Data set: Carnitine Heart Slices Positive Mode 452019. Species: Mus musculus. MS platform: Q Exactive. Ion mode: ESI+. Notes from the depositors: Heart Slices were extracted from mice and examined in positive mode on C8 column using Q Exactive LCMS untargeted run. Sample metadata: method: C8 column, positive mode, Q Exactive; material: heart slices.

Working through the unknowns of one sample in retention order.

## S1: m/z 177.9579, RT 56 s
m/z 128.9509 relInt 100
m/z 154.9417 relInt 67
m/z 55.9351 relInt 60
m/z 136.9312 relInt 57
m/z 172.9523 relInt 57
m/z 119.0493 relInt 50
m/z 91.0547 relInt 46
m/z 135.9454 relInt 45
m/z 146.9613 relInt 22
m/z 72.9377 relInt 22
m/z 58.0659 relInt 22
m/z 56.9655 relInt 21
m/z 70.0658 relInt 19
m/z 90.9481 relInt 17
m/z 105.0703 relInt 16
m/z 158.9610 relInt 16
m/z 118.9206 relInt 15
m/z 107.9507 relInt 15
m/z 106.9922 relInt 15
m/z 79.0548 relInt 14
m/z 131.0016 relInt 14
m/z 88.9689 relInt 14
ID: No confident formula. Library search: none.

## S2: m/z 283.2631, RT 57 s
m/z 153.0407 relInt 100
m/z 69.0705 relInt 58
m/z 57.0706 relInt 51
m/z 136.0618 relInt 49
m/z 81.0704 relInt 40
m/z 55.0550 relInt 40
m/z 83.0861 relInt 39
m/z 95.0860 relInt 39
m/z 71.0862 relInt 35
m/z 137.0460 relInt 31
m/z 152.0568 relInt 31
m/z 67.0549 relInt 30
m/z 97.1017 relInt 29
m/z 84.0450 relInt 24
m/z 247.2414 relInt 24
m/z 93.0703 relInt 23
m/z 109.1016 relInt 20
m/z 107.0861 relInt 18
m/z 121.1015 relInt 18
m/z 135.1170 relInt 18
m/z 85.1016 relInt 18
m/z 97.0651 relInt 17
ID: Composition C18H35O2+; not identified further. Estimated probability 1.00.
Assigned peaks: m/z 55.0550 C4H7+; m/z 57.0706 C4H9+; m/z 67.0549 C5H7+; m/z 69.0705 C5H9+; m/z 71.0862 C5H11+; m/z 81.0704 C6H9+; m/z 83.0861 C6H11+; m/z 85.1016 C6H13+; m/z 93.0703 C7H9+; m/z 95.0860 C7H11+; m/z 97.0651 C6H9O+; m/z 97.1017 C7H13+; m/z 107.0861 C8H11+; m/z 109.1016 C8H13+; m/z 121.1015 C9H13+; m/z 135.1170 C10H15+

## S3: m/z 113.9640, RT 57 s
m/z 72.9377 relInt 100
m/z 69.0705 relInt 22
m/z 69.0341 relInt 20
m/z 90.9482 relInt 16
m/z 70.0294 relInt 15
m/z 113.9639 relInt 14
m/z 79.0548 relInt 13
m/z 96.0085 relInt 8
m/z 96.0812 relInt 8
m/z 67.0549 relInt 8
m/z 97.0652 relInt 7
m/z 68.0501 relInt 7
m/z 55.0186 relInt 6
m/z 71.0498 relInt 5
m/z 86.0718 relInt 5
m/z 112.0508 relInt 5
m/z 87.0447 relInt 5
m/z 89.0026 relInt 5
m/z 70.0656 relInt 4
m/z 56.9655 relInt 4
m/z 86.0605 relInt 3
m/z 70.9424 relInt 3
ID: Likely iron adduct ion: FeC2H4NO+. A better scan would help confirm this. Estimated probability 0.95.

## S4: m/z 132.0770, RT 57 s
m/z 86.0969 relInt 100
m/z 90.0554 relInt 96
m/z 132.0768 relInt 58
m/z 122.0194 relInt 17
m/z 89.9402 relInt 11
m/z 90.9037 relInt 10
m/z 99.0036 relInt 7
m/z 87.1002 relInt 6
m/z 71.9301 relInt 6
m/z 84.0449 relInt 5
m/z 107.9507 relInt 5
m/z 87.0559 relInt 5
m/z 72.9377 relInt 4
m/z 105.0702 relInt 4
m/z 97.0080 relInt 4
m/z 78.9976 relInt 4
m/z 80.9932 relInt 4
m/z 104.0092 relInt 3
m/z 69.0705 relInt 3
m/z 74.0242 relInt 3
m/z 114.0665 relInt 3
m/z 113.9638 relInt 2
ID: Composition C4H10N3O2+; not identified further. May be an in-source fragment.

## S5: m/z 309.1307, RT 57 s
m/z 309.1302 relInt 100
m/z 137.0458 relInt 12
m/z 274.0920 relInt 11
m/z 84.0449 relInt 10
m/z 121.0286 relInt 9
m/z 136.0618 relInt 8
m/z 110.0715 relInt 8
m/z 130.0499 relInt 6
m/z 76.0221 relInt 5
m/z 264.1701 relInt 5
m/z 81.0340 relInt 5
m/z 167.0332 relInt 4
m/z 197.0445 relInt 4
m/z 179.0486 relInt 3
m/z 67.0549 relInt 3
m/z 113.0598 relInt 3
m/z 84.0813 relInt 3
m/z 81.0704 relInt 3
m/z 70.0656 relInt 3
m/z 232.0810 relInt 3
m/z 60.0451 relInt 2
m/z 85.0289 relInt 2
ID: Fragments with one fitting formula: 130.0499 C5H8NO3+, 110.0715 C5H8N3+, 85.0289 C4H5O2+, 84.0813 C5H10N+, 84.0449 C4H6NO+, 81.0704 C6H9+, 81.0340 C5H5O+, 70.0656 C4H8N+, 67.0549 C5H7+, 60.0451 C2H6NO+. Often a marker: 110.0715 (histidine immonium), 84.0813 (lysine or pipecolate immonium), 84.0449 (glutamate or glutamine fragment); isomers are possible. No confident formula. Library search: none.

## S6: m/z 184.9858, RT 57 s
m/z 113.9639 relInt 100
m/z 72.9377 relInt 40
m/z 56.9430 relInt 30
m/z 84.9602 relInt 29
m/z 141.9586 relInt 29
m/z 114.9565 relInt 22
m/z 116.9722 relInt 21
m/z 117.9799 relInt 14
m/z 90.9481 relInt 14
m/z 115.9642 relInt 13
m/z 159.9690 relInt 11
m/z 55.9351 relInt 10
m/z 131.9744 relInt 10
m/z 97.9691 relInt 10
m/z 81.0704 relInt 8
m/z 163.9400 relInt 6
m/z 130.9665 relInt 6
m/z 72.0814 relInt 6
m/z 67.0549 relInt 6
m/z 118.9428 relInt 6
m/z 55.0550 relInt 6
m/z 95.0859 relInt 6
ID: Likely inorganic or metal-containing ion. Estimated probability 0.80.

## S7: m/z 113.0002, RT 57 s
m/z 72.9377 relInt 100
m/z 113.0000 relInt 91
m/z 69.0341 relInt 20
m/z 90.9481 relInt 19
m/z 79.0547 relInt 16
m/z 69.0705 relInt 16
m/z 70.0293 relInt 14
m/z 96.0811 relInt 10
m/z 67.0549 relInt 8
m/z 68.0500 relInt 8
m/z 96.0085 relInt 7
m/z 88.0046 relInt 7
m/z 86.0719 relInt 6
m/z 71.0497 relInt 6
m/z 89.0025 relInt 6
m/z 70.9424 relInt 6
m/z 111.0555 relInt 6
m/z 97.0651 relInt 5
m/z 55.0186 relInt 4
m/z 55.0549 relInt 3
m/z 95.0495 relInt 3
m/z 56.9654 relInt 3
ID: No confident formula. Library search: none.

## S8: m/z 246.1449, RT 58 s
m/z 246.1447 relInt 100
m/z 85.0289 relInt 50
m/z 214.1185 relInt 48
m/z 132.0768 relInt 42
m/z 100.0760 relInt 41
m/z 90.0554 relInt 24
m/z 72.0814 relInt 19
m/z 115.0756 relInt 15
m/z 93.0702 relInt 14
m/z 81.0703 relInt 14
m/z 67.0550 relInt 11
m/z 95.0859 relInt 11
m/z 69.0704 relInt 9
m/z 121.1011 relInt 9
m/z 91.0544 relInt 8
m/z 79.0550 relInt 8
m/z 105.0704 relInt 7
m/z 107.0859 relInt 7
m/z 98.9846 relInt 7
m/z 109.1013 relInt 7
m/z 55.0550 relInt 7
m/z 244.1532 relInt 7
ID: Candidate ion formulas, none certain: C10H20N3O4+, score 0.85. The first would be C10H19N3O4 as [M+H]+. Assuming C10H20N3O4+: peaks explained: 214.1185 C9H16N3O3+, 132.0768 C4H10N3O2+, 121.1011 C9H13+, 115.0756 C6H11O2+, 109.1013 C8H13+, 107.0859 C8H11+, 105.0704 C8H9+, 100.0760 C5H10NO+, 95.0859 C7H11+, 93.0702 C7H9+, 91.0544 C7H7+, 90.0554 C3H8NO2+, 85.0289 C4H5O2+, 81.0703 C6H9+, 79.0550 C6H7+, 72.0814 C4H10N+, 69.0704 C5H9+, 67.0550 C5H7+, 55.0550 C4H7+. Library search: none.

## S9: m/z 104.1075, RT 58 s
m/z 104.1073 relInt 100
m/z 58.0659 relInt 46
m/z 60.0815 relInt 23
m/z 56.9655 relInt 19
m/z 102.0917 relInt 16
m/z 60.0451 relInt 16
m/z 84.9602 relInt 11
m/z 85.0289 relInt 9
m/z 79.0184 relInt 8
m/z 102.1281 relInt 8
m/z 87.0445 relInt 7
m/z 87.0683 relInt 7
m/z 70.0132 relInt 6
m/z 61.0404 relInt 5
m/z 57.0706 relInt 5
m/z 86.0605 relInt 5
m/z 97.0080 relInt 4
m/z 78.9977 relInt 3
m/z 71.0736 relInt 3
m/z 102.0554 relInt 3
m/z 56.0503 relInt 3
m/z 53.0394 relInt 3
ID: Best ion formula, uncertain: C5H14NO+. May be an in-source fragment.

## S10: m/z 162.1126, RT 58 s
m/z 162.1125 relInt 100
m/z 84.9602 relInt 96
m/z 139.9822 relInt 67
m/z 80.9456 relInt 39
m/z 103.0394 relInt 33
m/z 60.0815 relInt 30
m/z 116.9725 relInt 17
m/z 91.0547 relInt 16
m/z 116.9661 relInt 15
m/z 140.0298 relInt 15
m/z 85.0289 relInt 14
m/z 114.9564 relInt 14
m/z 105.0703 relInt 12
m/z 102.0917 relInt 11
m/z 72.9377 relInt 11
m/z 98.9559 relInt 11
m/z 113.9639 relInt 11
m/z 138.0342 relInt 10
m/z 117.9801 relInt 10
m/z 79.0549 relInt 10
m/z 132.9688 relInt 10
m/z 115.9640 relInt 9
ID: Composition C7H16NO3+; not identified further. A better scan would help confirm this. Some main peaks are unassigned, so the spectrum may be mixed.

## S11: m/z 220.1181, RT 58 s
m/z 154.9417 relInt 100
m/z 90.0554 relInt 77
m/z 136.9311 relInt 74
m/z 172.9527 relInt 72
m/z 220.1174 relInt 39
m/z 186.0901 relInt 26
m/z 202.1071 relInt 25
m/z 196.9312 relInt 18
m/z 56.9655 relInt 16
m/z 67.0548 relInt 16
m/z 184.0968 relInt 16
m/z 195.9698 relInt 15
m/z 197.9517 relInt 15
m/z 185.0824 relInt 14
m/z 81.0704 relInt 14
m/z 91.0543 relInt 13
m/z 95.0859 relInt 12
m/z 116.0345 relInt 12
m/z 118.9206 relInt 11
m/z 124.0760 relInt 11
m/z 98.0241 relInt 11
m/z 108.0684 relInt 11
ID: Likely pantothenic acid, CC(C)(CO)C(O)C(=O)NCCC(=O)O (C9H17NO5, [M+H]+). Some main peaks are unassigned, so the spectrum may be mixed.

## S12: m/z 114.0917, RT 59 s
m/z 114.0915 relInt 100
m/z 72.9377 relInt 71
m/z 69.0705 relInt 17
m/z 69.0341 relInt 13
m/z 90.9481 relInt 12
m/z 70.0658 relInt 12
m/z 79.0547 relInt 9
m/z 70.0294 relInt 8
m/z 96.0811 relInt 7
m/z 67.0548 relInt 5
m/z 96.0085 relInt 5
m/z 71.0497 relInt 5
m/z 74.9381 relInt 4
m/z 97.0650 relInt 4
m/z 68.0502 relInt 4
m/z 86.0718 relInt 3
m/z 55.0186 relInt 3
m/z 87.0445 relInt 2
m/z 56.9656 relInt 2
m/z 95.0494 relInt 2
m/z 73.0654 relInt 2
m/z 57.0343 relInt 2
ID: Likely formula C6H11NO ([M+H]+, ion C6H12NO+).

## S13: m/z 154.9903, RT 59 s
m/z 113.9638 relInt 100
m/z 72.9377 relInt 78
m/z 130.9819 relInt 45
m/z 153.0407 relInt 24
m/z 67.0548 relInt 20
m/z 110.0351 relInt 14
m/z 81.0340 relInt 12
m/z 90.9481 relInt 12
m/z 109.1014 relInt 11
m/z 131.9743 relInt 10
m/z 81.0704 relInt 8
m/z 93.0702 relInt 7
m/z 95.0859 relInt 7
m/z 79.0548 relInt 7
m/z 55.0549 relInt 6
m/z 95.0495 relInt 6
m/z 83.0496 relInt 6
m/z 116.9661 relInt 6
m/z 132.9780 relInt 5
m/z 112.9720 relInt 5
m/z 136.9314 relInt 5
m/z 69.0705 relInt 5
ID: Likely iron adduct ion: FeC4H7N2O+. A better scan would help confirm this. Estimated probability 0.92.

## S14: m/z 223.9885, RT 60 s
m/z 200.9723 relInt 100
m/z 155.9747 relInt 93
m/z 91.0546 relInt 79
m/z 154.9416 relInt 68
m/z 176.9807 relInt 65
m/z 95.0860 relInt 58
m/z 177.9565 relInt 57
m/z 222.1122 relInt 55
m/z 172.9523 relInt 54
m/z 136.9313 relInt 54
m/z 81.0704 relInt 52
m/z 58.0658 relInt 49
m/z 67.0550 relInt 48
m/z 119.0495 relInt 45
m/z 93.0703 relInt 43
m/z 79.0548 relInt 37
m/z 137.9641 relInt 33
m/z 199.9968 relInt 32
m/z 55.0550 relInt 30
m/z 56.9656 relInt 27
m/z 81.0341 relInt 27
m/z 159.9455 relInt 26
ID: Likely inorganic or metal-containing ion. A better scan would help confirm this. Estimated probability 0.78.

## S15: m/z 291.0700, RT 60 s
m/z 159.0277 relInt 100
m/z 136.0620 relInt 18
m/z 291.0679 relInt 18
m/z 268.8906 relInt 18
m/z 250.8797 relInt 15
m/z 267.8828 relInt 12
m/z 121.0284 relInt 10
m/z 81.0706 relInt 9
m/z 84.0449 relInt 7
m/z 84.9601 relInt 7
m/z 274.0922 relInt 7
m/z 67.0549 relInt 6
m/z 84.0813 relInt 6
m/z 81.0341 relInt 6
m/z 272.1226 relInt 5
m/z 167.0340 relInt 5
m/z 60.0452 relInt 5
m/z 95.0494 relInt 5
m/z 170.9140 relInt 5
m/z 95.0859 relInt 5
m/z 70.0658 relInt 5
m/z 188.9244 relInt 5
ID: Best ion formula, uncertain: C10H12N4NaO5+. Estimated probability 0.66.
Chance of each structure for C10H12N4O5 [M+Na]+: Inosine, O=c1nc[nH]c2c1ncn2C1OC(CO)C(O)C1O: 36%; other: 64%
Assigned peaks: m/z 60.0452 C2H6NO+; m/z 67.0549 C5H7+; m/z 70.0658 C4H8N+; m/z 81.0341 C5H5O+; m/z 81.0706 C6H9+; m/z 84.0449 C4H6NO+; m/z 84.0813 C5H10N+; m/z 95.0494 C6H7O+; m/z 95.0859 C7H11+; m/z 121.0284 C7H5O2+; m/z 159.0277 C5H4N4NaO+; m/z 291.0679 C10H12N4NaO5+ (precursor)
